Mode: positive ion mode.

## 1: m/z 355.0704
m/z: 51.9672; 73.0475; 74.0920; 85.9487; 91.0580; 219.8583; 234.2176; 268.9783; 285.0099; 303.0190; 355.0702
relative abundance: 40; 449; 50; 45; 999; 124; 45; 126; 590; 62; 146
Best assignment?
Likely siloxane background ion. Elutes at 1077 s.

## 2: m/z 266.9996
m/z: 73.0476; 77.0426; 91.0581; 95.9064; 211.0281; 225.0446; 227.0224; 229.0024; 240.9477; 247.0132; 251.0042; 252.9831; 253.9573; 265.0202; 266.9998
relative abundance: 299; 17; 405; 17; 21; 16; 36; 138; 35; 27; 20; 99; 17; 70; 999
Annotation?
Likely metal adduct ion. Elutes at 1074 s.

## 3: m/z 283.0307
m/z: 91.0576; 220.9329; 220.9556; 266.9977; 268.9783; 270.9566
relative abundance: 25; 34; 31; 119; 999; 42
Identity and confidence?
Likely inorganic or metal-containing ion. Elutes at 1014 s.

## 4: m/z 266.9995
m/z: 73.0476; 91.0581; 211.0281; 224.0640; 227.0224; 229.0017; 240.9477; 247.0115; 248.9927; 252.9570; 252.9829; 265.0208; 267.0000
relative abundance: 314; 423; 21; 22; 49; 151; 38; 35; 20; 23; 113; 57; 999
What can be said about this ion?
Likely metal adduct ion. Elutes at 1031 s.

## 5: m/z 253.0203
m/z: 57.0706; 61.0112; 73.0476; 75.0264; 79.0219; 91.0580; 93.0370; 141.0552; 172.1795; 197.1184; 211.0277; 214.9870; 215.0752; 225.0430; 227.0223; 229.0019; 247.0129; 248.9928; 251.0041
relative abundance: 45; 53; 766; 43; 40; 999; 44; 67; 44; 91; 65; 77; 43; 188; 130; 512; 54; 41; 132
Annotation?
Reads as iron adduct ion (FeC7H17O4S+). Elutes at 1012 s.

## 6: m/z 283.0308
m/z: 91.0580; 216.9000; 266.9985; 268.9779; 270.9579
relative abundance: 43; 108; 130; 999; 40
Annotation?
Likely inorganic or metal-containing ion. Elutes at 1068 s.

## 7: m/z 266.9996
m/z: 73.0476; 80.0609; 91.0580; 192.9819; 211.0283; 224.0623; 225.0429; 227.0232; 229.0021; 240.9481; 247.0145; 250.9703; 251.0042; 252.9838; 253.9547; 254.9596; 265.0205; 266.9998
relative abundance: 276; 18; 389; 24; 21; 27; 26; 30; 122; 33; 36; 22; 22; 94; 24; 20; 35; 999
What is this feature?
Likely metal adduct ion. Elutes at 1000 s.

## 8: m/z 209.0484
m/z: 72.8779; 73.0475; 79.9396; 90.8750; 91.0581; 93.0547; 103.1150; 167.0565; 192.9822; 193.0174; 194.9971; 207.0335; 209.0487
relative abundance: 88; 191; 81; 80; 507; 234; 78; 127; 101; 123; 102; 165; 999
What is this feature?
Likely metal adduct ion. Elutes at 1034 s.

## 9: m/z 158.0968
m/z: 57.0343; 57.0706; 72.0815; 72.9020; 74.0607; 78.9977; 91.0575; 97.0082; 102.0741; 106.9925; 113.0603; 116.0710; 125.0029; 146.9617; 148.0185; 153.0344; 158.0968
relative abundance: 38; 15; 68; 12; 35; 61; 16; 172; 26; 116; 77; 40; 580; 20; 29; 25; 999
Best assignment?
Tentative composition C11H12N+. May be an in-source fragment. Elutes at 978 s.

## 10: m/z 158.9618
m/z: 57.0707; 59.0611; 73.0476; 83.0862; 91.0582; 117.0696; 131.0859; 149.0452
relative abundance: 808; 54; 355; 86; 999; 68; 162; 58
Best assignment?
Likely inorganic or metal-containing ion. A better scan would help confirm this. Elutes at 983 s.

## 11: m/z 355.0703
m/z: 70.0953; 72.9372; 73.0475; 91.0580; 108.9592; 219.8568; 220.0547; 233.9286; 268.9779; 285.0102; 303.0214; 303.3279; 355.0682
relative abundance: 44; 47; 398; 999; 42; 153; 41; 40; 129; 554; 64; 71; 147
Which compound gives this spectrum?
Likely siloxane background ion. Elutes at 1049 s.

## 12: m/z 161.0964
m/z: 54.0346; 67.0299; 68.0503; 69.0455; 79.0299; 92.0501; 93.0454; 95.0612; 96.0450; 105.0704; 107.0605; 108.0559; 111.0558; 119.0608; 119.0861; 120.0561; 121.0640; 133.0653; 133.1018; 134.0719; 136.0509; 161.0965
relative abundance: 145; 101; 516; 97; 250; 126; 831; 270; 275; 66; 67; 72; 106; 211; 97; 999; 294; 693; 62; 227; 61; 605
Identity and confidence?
Tentative composition C11H13O+. Elutes at 987 s.

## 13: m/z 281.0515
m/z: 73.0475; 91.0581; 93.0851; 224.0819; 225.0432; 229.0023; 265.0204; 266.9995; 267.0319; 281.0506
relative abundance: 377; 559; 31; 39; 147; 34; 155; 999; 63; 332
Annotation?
Likely siloxane background ion. Elutes at 990 s.

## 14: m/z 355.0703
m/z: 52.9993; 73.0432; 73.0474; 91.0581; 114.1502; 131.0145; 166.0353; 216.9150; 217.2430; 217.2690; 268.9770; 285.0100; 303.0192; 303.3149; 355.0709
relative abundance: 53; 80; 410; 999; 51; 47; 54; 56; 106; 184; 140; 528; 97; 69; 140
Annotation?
Likely siloxane background ion. Elutes at 1015 s.

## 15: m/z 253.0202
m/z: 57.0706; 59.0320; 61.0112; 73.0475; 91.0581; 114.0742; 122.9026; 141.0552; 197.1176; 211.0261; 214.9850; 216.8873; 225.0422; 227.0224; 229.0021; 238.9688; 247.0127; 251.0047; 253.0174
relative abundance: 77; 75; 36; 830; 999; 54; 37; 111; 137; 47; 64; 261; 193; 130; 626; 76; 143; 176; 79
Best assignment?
Reads as iron adduct ion (FeC7H17O4S+). Elutes at 991 s.

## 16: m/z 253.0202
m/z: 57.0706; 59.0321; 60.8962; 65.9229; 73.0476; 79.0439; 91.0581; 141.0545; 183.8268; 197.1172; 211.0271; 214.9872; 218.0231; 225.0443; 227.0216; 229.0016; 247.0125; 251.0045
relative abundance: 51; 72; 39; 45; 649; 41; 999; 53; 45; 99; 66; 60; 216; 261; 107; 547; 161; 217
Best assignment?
Reads as iron adduct ion (FeC7H17O4S+). Elutes at 1076 s.

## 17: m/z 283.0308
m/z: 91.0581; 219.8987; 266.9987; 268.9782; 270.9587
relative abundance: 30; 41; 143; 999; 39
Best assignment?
Likely inorganic or metal-containing ion. Elutes at 1035 s.

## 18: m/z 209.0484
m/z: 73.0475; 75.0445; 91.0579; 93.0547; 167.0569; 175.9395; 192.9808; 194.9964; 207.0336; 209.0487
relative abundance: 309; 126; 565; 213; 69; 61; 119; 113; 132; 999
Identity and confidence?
Likely metal adduct ion. Elutes at 1061 s.

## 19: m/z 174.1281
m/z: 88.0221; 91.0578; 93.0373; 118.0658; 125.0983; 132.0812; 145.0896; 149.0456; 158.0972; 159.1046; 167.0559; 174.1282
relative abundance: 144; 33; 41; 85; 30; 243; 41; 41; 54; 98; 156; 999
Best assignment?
[M+H]+ of C12H15N, probably 2,2,4-Trimethyl-1,2-dihydroquinoline, CC1=CC(C)(C)Nc2ccccc21. Elutes at 1054 s.
Chance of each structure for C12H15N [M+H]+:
- 2,2,4-Trimethyl-1,2-dihydroquinoline, CC1=CC(C)(C)Nc2ccccc21, p=0.82
- something else, p=0.18
Peak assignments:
- 118.0658 C8H8N+ (loss of C4H8)
- 132.0812 C9H10N+ (loss of C3H6)
- 145.0896 C10H11N+•
- 158.0972 C11H12N+ (loss of CH4)
- 159.1046 C11H13N+•
- 174.1282 precursor

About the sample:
Mass spectrometer: Q Exactive HF
Preparation in this study: Methanol extract or standards injected on Kinetex C18 micro-flow column (150x1 mm) with water/acetonitrile 0.1% formic acid gradient; post-column ammonium acetate make-up and chymotrypsin infusion; Q Exactive HF, positive mode.
Sample metadata: run type: standard
Project: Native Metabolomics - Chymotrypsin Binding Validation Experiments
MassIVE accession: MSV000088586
